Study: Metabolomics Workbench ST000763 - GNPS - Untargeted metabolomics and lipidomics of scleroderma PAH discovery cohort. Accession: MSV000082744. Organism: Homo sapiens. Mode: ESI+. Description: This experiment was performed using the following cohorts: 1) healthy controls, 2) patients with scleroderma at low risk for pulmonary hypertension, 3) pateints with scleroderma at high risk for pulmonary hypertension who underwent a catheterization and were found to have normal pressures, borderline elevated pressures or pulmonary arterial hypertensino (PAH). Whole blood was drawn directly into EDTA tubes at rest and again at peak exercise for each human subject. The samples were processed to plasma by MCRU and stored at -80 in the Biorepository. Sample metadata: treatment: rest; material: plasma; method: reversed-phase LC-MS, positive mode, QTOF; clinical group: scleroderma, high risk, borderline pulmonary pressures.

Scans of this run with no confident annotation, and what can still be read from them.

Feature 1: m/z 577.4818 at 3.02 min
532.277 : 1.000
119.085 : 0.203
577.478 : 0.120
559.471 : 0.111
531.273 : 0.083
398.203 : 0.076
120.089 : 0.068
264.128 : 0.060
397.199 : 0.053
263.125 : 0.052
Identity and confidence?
Best ion formula, uncertain: C36H65O5+. This scan alone may not settle the call. Much of the strong signal is not assigned to this ion.

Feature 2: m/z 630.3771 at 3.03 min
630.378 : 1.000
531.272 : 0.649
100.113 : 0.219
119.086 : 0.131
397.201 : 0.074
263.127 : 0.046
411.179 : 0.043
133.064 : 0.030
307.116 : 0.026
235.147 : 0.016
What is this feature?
Small ions: 119.086 C9H11+, 100.113 C6H14N+. Tentative formulas, best first: C32H57NO9P+ 0.30; C39H52NO6+ 0.20. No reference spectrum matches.

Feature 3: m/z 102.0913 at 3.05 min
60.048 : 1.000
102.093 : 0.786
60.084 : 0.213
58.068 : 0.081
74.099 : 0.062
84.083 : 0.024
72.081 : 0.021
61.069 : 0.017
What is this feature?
Best ion formula, uncertain: C5H12NO+.

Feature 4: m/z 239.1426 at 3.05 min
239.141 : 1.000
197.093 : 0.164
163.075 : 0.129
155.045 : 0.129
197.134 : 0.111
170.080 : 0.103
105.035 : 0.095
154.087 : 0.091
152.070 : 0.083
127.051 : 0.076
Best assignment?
Formula: undetermined. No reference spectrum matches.

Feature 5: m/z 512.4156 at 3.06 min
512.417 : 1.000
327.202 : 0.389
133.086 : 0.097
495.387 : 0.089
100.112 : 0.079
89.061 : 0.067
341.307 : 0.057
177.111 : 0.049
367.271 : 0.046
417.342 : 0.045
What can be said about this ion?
Best ion formula, uncertain: C26H58NO8+. This scan alone may not settle the call. Estimated probability 0.78.
Assigned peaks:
- m/z 133.086 C6H13O3+
- m/z 327.202 C14H31O8+
- m/z 367.271 C18H39O7+
- m/z 495.387 C26H55O8+
- m/z 512.417 C26H58NO8+ (precursor)

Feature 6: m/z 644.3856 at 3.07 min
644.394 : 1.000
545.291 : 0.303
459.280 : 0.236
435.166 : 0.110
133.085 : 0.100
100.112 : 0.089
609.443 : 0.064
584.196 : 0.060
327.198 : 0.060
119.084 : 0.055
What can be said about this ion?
Small ions: 100.112 C6H14N+. Formula: undetermined. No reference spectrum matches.

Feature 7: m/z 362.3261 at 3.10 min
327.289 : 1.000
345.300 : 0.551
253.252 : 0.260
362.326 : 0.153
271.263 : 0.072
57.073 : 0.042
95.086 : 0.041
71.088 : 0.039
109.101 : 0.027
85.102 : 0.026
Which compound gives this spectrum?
Likely the lipid MG 17:0 (C20H40O4, [M+NH4]+). Estimated probability 0.83.
Assigned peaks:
- m/z 95.086 C7H11+
- m/z 253.252 C17H33O+
- m/z 271.263 C17H35O2+
- m/z 327.289 C20H39O3+
- m/z 345.300 C20H41O4+
- m/z 362.326 C20H44NO4+ (precursor)

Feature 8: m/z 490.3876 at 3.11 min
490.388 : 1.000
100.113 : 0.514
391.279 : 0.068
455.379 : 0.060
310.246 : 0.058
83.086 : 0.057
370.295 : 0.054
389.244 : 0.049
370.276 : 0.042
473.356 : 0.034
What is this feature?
Best ion formula, uncertain: C30H52NO4+. Estimated probability 0.66.
Assigned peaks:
- m/z 83.086 C6H11+
- m/z 100.113 C6H14N+
- m/z 370.295 C21H40NO4+
- m/z 455.379 C30H49NO2+•
- m/z 490.388 C30H52NO4+ (precursor)

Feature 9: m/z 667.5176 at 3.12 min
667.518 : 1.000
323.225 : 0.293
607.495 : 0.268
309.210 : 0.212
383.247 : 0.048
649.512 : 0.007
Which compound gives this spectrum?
Precursor loses C2H4O2 to 607.495. Tentative formulas, best first: C36H77O6P2+ 0.18. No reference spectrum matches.

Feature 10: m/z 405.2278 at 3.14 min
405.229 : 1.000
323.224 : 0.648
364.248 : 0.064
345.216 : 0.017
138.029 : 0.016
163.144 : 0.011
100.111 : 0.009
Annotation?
Tentative formulas, best first: C24H29N4O2+ 0.18. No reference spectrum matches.

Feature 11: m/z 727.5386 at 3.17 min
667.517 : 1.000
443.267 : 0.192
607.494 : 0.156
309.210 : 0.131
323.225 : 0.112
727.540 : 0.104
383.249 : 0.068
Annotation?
Precursor loses C2H4O2 to 667.517. Tentative formulas, best first: C40H76N2O7P+ 0.22; C38H81O8P2+ 0.14. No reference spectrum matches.

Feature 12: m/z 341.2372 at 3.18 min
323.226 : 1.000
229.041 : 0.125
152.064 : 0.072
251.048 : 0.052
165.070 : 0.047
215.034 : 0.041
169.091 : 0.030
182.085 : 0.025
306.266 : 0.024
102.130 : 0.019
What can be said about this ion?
Likely calcium adduct ion: CaC18H37O3+. Estimated probability 0.53.

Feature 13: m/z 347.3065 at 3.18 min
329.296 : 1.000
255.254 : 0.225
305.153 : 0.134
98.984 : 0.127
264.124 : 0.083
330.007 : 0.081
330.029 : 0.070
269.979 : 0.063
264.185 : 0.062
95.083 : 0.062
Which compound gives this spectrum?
Best ion formula, uncertain: C20H44O2P+. This scan alone may not settle the call. Estimated probability 0.69.
Possible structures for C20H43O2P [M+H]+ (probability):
- didecylphosphinic acid, CCCCCCCCCCP(=O)(O)CCCCCCCCCC 0.24
- other 0.76

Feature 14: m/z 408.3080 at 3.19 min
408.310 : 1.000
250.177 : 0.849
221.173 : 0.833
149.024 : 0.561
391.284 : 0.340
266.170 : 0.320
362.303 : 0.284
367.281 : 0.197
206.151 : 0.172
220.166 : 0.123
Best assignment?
Best ion formula, uncertain: C24H42NO4+. This scan alone may not settle the call.

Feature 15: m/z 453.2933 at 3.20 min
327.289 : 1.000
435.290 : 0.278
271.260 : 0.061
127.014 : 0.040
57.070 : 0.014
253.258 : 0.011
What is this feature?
C22H46O7P+; most likely C22H45O7P as [M+H]+. No structure assigned. Class: Glycerophospholipids. Estimated probability 0.77.
Assigned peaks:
- m/z 327.289 C20H39O3+
- m/z 435.290 C22H44O6P+
Possible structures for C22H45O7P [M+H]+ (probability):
- CCCCCCCCCCCCCCCCC(=O)OCC(O)COP(=O)(O)OCC (in silico) 0.05
- CCCCCCCCCCCCCCCCC(=O)OCC(O)COP(=O)(OC)OC (in silico) 0.05
- other 0.90

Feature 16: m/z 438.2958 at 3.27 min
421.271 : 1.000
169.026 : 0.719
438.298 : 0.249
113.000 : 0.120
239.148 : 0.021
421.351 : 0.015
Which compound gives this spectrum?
Precursor loses NH3 to 421.271. Tentative formulas, best first: C21H45NO6P+ 0.63. Under C21H45NO6P+: assigned ions: 421.271 C21H42O6P+, 169.026 C4H10O5P+, 113.000 CH6O4P+. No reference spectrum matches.

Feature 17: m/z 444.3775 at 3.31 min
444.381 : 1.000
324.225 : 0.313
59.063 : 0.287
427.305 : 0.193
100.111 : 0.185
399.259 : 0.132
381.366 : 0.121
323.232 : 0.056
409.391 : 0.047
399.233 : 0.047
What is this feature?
Small ions: 100.111 C6H14N+. Formula: undetermined. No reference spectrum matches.

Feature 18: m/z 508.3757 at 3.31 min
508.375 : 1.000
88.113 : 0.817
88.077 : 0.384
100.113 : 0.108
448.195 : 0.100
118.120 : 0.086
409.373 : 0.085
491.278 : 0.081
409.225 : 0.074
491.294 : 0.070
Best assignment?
Best ion formula, uncertain: C28H55KNO4+. This ion alone may not settle the call. Estimated probability 0.78.
Assigned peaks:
- m/z 88.077 C4H10NO+
- m/z 88.113 C5H14N+
- m/z 100.113 C6H14N+
- m/z 508.375 C28H55KNO4+ (precursor)

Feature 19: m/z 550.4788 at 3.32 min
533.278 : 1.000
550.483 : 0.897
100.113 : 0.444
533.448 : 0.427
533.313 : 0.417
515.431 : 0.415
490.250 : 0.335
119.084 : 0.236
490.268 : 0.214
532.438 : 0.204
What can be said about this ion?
Best ion formula, uncertain: C34H64NO4+. This scan alone may not settle the call.

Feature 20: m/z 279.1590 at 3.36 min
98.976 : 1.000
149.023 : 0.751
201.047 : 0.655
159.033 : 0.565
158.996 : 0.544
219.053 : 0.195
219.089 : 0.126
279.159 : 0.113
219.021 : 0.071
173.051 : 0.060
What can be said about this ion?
Best ion formula, uncertain: C16H23O4+. May be an in-source fragment. Much of the strong signal is not assigned to this ion.

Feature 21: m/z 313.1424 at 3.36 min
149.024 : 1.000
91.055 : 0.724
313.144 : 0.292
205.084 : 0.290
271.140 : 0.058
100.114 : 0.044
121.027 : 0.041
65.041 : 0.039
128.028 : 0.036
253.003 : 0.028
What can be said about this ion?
[M+H]+ of C19H20O4; probably Benzyl butyl phthalate, CCCCOC(=O)c1ccccc1C(=O)OCc1ccccc1 or a near isomer. Class: Benzene and substituted derivatives. This scan alone may not settle the call. Estimated probability 0.80.
Assigned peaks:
- m/z 91.055 C7H7+
- m/z 149.024 C8H5O3+
- m/z 313.144 C19H21O4+ (precursor)
Possible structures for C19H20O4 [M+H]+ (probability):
- Benzyl butyl phthalate, CCCCOC(=O)c1ccccc1C(=O)OCc1ccccc1 0.80
- other 0.20

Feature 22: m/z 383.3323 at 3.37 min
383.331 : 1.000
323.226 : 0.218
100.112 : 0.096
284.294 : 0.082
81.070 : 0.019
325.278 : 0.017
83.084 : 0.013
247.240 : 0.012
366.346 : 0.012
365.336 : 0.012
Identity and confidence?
Small ions: 100.112 C6H14N+, 81.070 C6H9+. Formula: undetermined. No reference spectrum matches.

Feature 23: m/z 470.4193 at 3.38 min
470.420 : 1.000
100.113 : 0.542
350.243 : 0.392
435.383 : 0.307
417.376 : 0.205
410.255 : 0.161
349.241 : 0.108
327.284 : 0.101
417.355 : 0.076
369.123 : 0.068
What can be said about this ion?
Ion formula C28H56NO4+; adduct and structure open. This scan alone may not settle the call.

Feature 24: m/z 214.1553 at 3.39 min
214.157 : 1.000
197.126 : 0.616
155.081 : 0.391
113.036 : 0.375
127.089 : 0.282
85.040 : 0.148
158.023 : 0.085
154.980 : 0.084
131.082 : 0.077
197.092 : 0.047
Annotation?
Precursor loses C3H9N to 155.081. Small ions: 85.040 C3H5N2O+. Formula: undetermined. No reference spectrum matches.

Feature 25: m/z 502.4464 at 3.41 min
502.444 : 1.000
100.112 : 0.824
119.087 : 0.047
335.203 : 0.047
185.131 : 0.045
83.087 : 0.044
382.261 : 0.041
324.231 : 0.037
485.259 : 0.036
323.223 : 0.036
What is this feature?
Small ions: 100.112 C6H14N+. Tentative formulas, best first: C29H60NO5+ 0.38. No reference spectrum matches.

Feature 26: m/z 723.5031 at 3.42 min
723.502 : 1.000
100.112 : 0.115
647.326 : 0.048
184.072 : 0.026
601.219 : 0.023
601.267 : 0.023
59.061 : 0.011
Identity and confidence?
Small ions: 100.112 C6H14N+, 59.061 C2H7N2+. Formula: undetermined. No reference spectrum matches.

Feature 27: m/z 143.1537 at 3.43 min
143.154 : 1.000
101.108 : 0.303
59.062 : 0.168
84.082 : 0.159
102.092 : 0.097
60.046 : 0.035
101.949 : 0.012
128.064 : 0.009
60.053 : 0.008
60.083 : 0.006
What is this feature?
Best ion formula, uncertain: C8H19N2+. This scan alone may not settle the call.

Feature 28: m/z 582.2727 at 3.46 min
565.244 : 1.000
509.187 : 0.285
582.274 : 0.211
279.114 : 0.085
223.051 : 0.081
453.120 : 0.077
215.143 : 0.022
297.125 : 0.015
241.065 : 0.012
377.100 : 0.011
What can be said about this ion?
Best ion formula, uncertain: C29H46NO7P2+.

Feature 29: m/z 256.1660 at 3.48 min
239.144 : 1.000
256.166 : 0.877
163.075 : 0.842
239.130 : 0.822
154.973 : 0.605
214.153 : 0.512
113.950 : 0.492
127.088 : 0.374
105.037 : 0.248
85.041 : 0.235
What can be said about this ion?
Best ion formula, uncertain: C12H22N3O3+. This scan alone may not settle the call.

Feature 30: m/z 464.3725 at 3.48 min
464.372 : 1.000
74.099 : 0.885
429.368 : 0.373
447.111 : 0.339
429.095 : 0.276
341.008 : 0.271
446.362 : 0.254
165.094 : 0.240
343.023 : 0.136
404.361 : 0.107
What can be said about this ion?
Best ion formula, uncertain: C28H50NO4+. This scan alone may not settle the call. Much of the strong signal is not assigned to this ion.
